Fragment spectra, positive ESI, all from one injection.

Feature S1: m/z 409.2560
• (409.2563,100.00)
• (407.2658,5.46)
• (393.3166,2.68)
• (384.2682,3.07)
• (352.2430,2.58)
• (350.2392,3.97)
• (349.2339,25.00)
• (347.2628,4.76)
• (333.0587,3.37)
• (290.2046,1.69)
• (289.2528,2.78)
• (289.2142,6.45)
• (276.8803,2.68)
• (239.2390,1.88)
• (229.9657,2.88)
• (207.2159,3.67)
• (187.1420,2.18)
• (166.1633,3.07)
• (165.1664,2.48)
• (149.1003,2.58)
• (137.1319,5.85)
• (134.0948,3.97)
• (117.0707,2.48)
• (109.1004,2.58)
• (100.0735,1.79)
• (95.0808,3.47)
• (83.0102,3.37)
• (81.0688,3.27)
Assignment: Ion formula probably C21H38NaO6+. Eluted at 6.8 min.
Annotated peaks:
  81.0688 C6H9+
  83.0102 C2H4NaO2+
  109.1004 C8H13+
  137.1319 C10H17+
  289.2528 C20H33O+
  349.2339 C19H34NaO4+
  409.2563 C21H38NaO6+ (precursor)

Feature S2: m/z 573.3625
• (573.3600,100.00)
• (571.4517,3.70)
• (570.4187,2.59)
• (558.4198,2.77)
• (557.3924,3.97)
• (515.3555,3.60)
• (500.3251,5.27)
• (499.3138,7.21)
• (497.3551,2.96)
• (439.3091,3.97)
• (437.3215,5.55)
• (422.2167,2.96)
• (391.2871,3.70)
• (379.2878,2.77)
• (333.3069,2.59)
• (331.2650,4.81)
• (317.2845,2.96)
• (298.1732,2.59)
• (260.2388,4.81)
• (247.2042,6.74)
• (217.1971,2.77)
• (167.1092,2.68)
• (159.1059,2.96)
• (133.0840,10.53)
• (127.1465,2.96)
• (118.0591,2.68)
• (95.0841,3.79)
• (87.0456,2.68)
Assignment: Ion formula C28H54NaO10+; adduct and structure open. This scan alone may not settle the call. Eluted at 6.9 min.

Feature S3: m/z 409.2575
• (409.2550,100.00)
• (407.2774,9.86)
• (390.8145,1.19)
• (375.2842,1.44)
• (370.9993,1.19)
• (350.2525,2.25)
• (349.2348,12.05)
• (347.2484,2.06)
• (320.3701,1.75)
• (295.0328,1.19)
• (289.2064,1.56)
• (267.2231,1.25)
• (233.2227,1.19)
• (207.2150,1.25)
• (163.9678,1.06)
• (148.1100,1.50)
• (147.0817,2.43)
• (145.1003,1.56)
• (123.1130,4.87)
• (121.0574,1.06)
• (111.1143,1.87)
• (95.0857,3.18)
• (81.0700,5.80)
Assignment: Ion formula probably C21H38NaO6+. This scan alone may not settle the call. Eluted at 6.8 min.

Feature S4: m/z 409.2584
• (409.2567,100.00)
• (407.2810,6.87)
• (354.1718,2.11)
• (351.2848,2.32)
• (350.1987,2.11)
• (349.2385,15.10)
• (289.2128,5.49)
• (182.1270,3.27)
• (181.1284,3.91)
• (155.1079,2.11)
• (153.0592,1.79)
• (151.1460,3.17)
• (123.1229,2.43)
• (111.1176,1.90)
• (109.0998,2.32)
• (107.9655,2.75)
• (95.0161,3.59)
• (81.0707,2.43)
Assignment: Ion formula probably C23H37O6+. Eluted at 6.9 min.

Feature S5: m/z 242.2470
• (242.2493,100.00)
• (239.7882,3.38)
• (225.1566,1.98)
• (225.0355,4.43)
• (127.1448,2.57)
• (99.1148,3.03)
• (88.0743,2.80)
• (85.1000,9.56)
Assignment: Ion formula probably C15H32NO+. Eluted at 6.9 min.

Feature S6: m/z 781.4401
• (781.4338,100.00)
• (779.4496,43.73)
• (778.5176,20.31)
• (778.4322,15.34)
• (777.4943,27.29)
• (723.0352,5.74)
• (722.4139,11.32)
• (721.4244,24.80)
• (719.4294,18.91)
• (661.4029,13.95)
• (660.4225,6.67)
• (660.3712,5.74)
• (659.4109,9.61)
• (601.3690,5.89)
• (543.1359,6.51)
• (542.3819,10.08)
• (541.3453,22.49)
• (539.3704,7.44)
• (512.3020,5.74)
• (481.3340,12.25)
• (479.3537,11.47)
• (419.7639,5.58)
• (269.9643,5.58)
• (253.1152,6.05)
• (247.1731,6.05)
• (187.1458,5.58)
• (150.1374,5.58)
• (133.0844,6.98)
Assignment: Ion formula probably C39H66NaO14+. This scan alone may not settle the call. Eluted at 7.0 min.

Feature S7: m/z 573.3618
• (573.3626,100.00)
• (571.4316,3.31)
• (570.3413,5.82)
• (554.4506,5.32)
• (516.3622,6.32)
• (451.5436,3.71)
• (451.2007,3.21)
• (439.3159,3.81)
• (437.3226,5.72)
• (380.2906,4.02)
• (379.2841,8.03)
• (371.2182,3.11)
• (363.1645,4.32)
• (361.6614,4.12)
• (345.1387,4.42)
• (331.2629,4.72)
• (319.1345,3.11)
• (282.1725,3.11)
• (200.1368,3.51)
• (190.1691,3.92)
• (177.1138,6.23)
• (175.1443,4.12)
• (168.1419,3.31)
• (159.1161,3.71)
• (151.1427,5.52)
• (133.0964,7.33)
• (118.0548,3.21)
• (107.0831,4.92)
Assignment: Ion formula C28H54NaO10+; adduct and structure open. This scan alone may not settle the call. Eluted at 6.9 min.

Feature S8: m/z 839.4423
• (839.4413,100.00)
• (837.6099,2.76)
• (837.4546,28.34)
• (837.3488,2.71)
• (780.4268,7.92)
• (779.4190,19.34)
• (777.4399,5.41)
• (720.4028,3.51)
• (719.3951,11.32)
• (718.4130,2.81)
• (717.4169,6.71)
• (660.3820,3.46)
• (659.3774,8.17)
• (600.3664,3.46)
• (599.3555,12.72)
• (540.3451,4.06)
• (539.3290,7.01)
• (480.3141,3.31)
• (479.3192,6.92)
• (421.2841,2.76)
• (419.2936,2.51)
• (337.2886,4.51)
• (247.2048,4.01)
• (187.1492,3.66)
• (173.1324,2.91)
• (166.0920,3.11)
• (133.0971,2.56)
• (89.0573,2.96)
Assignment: Ion formula probably C41H68NaO16+. This scan alone may not settle the call. Eluted at 6.9 min.
Annotated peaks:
  173.1324 C13H17+
  247.2048 C17H27O+
  337.2886 C25H37+
  479.3192 C24H47O9+
  599.3555 C33H52NaO8+
  659.3774 C35H56NaO10+
  777.4399 C40H66NaO13+
  839.4413 C41H68NaO16+ (precursor)

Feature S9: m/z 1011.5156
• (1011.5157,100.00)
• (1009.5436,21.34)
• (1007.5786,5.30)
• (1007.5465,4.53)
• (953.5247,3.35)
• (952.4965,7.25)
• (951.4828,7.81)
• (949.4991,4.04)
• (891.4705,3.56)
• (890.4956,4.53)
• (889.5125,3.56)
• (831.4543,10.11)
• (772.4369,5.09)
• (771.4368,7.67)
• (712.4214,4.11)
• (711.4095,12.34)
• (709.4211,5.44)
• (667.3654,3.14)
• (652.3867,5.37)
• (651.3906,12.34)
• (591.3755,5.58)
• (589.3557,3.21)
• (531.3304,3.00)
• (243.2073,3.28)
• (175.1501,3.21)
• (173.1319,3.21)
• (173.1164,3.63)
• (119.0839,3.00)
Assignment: Ion formula probably C49H80NaO20+. This scan alone may not settle the call. Eluted at 6.8 min.
Annotated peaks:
  173.1164 C9H17O3+
  173.1319 C13H17+
  591.3755 C30H55O11+
  709.4211 C31H65O17+
  1011.5157 C49H80NaO20+ (precursor)

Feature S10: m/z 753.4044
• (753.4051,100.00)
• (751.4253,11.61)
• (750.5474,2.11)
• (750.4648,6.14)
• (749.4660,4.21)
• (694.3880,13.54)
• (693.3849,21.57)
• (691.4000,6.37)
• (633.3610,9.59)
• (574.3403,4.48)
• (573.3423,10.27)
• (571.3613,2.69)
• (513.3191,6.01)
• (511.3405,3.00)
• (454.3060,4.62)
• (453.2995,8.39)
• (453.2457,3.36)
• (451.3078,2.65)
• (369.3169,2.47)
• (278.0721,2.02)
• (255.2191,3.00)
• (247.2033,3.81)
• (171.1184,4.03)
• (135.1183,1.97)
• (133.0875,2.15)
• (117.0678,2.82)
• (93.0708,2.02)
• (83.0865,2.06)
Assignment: Neutral losses: C2H4O2 to 693.3849, C6H12O6 to 573.3423. Eluted at 6.9 min.

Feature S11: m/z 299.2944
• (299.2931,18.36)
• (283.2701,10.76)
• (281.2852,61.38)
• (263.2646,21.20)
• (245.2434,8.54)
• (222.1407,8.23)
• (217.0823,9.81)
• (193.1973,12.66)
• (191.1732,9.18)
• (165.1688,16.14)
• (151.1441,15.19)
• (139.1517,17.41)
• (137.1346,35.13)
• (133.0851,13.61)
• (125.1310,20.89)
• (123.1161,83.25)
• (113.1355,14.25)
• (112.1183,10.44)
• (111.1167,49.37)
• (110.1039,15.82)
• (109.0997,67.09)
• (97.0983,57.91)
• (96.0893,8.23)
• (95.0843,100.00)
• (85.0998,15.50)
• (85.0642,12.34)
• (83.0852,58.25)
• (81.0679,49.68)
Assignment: Ion formula C19H39O2+; adduct and structure open. This ion alone may not settle the call. Eluted at 6.9 min.

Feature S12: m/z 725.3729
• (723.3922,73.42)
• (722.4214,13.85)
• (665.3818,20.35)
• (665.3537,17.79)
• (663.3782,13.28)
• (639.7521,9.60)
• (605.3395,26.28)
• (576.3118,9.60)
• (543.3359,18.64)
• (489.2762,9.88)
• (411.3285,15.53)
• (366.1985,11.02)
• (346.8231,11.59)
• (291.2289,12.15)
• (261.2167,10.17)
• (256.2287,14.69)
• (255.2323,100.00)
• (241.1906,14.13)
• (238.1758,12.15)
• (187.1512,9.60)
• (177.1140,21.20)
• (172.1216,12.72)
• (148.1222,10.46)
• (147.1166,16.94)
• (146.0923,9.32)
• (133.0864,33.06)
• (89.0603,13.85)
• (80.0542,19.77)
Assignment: Ion formula probably C35H58NaO14+. This scan alone may not settle the call. Eluted at 6.8 min.
Annotated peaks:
  89.0603 C4H9O2+
  133.0864 C6H13O3+
  147.1166 C11H15+
  255.2323 C16H31O2+
  261.2167 C16H30NaO+
  291.2289 C17H32NaO2+
  543.3359 C25H51O12+

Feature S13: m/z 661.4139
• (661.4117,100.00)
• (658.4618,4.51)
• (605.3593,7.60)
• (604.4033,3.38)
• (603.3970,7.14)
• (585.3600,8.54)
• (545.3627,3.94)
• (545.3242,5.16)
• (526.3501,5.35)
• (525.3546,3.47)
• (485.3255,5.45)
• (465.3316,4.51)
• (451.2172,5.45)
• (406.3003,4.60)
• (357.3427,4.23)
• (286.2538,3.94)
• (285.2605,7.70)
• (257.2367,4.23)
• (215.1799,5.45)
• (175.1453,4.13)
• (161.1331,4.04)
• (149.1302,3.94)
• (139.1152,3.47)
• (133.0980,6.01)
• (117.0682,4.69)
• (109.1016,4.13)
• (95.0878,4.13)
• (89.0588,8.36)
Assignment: Ion formula C32H62NaO12+; adduct and structure open. This scan alone may not settle the call. Eluted at 6.8 min.

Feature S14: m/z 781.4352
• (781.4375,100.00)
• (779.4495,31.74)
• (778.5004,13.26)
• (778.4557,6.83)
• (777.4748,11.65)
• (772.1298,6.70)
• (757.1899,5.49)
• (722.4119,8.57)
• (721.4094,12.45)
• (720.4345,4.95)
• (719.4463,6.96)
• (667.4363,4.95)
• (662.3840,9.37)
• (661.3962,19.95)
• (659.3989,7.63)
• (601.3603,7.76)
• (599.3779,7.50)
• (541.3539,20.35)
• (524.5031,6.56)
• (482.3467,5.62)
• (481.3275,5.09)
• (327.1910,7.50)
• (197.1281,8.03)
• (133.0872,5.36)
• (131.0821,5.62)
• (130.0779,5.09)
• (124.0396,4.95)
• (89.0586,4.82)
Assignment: Ion formula probably C39H66NaO14+. This scan alone may not settle the call. Eluted at 7.0 min.

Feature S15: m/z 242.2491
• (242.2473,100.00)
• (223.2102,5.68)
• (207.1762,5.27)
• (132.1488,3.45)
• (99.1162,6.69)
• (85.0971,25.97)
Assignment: Ion formula probably C15H32NO+. This scan alone may not settle the call. Eluted at 7.0 min.

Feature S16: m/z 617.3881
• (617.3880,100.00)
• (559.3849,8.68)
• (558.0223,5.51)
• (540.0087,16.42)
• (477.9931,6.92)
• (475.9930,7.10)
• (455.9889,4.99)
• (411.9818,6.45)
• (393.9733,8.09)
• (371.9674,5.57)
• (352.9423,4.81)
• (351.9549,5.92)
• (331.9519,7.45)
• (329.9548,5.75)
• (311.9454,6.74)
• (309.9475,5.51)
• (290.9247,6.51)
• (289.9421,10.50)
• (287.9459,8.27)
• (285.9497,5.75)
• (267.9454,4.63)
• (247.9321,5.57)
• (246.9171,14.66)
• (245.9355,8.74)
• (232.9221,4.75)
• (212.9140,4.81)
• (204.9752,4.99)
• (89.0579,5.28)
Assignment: Ion formula probably C30H58NaO11+. This scan alone may not settle the call. Eluted at 6.9 min.

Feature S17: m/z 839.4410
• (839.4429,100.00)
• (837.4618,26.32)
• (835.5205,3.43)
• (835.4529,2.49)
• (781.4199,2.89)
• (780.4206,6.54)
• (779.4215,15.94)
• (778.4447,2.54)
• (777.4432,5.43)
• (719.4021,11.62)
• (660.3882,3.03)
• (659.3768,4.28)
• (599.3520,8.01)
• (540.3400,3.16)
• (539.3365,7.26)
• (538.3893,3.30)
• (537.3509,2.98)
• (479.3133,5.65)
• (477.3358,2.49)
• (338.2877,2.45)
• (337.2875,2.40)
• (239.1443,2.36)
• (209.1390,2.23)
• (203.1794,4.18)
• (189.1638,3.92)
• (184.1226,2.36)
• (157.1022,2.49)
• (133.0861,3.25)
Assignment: Ion formula probably C41H68NaO16+. This scan alone may not settle the call. Eluted at 6.9 min.
Annotated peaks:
  133.0861 C6H13O3+
  189.1638 C14H21+
  203.1794 C15H23+
  209.1390 C9H21O5+
  477.3358 C30H46NaO3+
  479.3133 C29H44NaO4+
  537.3509 C32H50NaO5+
  539.3365 C31H48NaO6+
  599.3520 C33H52NaO8+
  659.3768 C35H56NaO10+
  719.4021 C39H59O12+
  780.4206 C39H65NaO14+•
  839.4429 C41H68NaO16+ (precursor)

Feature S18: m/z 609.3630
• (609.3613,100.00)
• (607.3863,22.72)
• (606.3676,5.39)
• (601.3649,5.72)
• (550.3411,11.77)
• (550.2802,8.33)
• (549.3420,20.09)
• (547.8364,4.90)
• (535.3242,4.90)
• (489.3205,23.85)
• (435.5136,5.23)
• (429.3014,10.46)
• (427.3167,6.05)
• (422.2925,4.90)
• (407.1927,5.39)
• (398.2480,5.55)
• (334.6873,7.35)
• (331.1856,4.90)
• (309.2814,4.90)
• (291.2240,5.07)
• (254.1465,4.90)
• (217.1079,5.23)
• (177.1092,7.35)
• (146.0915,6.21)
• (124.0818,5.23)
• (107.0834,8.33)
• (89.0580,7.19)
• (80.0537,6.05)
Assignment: Neutral losses: C2H4O2 to 549.3420, C6H12O6 to 429.3014. Low-mass fragments fit 146.0915 C5H12N3O2+. Eluted at 7.0 min.

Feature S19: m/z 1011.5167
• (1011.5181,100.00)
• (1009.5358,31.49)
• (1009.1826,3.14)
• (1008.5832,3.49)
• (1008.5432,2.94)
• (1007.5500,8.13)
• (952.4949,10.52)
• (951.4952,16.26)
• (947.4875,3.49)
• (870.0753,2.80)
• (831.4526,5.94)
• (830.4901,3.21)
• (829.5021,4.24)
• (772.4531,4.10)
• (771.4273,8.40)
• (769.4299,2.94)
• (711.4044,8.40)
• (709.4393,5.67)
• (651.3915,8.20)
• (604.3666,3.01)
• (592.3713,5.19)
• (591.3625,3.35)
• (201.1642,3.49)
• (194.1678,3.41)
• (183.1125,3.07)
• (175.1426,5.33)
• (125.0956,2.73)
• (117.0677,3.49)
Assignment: Ion formula probably C49H80NaO20+. This scan alone may not settle the call. Eluted at 6.8 min.
Annotated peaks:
  125.0956 C8H13O+
  201.1642 C15H21+
  591.3625 C35H52NaO6+
  592.3713 C35H53NaO6+•
  709.4393 C35H65O14+
  711.4044 C39H60NaO10+
  769.4299 C38H66NaO14+
  771.4273 C41H64NaO12+
  772.4531 C38H69NaO14+•
  829.5021 C45H74NaO12+
  947.4875 C46H75O20+
  1011.5181 C49H80NaO20+ (precursor)

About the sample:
Source: Homo sapiens
Mass spectrometer: maXis
Study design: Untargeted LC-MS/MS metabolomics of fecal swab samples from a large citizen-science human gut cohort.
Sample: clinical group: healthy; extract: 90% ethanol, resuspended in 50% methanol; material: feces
Project: AmericanGut3K dataset
MassIVE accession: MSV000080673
